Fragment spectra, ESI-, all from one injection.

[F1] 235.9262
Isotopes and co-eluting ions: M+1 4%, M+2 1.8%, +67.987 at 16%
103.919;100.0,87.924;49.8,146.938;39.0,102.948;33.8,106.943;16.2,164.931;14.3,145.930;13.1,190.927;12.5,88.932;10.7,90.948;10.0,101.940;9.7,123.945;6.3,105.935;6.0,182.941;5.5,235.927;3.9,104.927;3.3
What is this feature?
Reads as inorganic or metal-containing ion. Confidence 0.80. Observed at 459 s.

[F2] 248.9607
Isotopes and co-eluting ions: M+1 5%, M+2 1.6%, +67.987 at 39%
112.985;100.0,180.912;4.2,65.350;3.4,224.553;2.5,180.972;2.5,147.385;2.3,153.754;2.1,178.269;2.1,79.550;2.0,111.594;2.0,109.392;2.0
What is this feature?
Probably not a sample metabolite as such: salt cluster ion, C4H4O8Na3-. A better scan would help confirm this. Confidence 0.95. Observed at 506 s.

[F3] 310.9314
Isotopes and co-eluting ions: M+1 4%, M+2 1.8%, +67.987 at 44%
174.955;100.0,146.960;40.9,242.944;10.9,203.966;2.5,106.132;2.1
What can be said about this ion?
Reads as inorganic or metal-containing ion. Confidence 0.80. Observed at 419 s.

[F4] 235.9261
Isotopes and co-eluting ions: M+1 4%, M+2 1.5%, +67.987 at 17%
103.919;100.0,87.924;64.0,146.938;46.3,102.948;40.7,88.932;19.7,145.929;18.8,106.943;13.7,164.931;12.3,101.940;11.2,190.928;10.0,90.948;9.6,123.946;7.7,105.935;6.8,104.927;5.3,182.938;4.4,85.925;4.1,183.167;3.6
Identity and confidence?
Reads as inorganic or metal-containing ion. Confidence 0.80. Observed at 386 s.

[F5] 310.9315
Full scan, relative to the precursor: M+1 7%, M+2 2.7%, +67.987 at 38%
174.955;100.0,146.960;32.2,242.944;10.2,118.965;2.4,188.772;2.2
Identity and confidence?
Reads as inorganic or metal-containing ion. Confidence 0.80. Observed at 489 s.

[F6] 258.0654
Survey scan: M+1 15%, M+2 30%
222.088;100.0 = C10H12N3O3-,137.035;9.8 = C6H5N2O2-,152.046;6.6 = C6H6N3O2-,179.081;6.5,151.052;3.9,221.837;3.6,130.887;2.9,54.007;2.4
What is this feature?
Likely formula C10H13N3O3 ([M+Cl]-, ion C10H13ClN3O3-). This ion alone may not settle the call. Confidence 0.90. Observed at 493 s.

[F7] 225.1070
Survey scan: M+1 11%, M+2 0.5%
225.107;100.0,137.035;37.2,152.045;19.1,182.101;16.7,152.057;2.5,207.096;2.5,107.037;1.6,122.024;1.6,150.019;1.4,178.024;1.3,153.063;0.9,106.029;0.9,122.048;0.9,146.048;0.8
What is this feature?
Losses from the precursor: HNCO to 182.101. Observed at 490 s.

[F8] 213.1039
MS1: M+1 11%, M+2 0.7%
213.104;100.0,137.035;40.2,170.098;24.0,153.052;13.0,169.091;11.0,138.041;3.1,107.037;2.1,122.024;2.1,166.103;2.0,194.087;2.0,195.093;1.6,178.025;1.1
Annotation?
Losses from the precursor: HNCO to 170.098. Observed at 410 s.

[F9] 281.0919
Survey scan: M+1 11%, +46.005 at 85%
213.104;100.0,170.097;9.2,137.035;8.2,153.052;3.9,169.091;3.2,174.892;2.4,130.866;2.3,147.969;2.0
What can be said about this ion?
Not annotated. Observed at 415 s.

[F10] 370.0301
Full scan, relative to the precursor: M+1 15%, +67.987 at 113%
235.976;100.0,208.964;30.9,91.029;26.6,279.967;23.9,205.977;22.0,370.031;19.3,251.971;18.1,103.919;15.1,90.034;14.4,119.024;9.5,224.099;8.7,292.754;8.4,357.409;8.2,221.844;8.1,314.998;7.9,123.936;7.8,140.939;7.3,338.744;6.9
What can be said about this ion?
Reads as inorganic or metal-containing ion. Confidence 0.80. Observed at 492 s.

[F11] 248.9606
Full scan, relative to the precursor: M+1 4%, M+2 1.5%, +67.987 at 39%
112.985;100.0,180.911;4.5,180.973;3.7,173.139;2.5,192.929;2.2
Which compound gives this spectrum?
Probably not a sample metabolite as such: salt cluster ion, C4H4O8Na3-. A better scan would help confirm this. Confidence 0.95. Observed at 391 s.

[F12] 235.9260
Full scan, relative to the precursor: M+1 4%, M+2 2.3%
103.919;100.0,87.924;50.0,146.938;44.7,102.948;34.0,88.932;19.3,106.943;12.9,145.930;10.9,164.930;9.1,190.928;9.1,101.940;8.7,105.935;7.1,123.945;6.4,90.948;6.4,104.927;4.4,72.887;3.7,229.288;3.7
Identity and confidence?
Reads as inorganic or metal-containing ion. Confidence 0.80. Observed at 490 s.

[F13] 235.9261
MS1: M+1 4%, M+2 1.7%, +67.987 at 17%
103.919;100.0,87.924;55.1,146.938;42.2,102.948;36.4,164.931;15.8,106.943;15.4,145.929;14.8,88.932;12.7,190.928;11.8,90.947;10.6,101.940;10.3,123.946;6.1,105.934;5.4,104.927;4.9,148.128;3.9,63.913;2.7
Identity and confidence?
Reads as inorganic or metal-containing ion. Confidence 0.80. Observed at 407 s.

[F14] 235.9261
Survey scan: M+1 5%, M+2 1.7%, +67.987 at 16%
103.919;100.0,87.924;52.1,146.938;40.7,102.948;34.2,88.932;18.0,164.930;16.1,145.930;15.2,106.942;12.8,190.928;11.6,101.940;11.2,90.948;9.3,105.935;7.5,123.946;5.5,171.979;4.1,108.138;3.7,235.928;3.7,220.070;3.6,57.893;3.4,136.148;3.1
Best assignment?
Reads as inorganic or metal-containing ion. Confidence 0.80. Observed at 438 s.

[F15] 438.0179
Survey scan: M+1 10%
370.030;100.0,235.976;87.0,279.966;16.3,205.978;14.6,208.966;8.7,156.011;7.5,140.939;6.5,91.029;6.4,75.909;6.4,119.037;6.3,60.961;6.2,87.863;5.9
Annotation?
Reads as inorganic or metal-containing ion. Confidence 0.80. Observed at 484 s.

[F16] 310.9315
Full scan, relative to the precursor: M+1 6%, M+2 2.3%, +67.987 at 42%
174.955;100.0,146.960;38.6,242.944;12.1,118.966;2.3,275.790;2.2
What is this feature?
Reads as inorganic or metal-containing ion. Confidence 0.80. Observed at 384 s.

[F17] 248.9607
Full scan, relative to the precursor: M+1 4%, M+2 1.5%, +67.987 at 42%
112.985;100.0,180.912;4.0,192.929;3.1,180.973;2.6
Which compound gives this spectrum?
Probably not a sample metabolite as such: salt cluster ion, C4H4O8Na3-. A better scan would help confirm this. Confidence 0.95. Observed at 454 s.

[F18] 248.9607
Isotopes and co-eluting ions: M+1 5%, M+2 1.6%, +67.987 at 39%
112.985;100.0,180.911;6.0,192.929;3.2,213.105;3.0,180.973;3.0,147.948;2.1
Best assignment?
Reads as inorganic or metal-containing ion. A better scan would help confirm this. Confidence 0.78. Observed at 423 s.

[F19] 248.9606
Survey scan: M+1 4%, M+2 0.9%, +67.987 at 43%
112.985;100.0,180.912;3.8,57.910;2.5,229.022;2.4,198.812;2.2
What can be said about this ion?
Probably not a sample metabolite as such: salt cluster ion, C4H4O8Na3-. A better scan would help confirm this. Confidence 0.95. Observed at 495 s.

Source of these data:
Species: Homo sapiens
MS platform: Thermo Q Exactive HF hybrid Orbitrap
This injection: material: stool; clinical group: peanut allergy; time: infancy; method: reversed phase C18, negative mode, targeted PRM, derivatized SCFA; treatment: peanut allergy_infant; chromatography: Reversed phase; Acquity BEH C18 (150 x 2mm, 1.7um)
Dataset: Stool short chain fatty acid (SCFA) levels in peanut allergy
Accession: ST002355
